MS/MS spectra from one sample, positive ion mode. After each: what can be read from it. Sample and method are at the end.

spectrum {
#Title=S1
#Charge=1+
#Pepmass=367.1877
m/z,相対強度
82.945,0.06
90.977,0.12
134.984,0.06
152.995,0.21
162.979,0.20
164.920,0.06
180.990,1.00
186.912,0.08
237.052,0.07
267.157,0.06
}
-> Formula candidates: C16H32O7P+, score 0.46. RT 4.3 min.

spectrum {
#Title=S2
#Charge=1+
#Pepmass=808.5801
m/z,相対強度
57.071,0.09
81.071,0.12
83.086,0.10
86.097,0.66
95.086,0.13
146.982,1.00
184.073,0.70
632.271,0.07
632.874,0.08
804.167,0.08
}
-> Tentative composition C44H84NNaO8P+. (p = 0.52). RT 7.0 min.
Peak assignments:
- 57.071 C4H9+
- 81.071 C6H9+
- 83.086 C6H11+
- 86.097 C5H12N+
- 95.086 C7H11+
- 146.982 C2H5NaO4P+

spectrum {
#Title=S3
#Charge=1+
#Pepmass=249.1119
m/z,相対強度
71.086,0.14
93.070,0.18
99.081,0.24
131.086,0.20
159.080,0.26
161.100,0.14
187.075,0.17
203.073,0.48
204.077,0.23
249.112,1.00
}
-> The ion is C14H17O4+. (p = 0.99). RT 2.9 min.
Peak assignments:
- 71.086 C5H11+
- 93.070 C7H9+
- 99.081 C6H11O+
- 131.086 C10H11+
- 159.080 C11H11O+ loss of C3H6O3
- 187.075 C12H11O2+ loss of C2H6O2
- 249.112 precursor

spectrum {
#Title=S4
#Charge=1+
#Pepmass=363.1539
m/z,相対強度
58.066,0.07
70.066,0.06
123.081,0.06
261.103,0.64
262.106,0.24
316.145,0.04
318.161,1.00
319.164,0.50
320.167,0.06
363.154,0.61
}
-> Tentative composition C18H21FN3O4+. The selected precursor is its M+1 isotope peak. RT 2.5 min.

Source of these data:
Source: Homo sapiens
Instrument: Q Exactive
Study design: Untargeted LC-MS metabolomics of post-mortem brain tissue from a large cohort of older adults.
Run details: material: brain tissue
Dataset: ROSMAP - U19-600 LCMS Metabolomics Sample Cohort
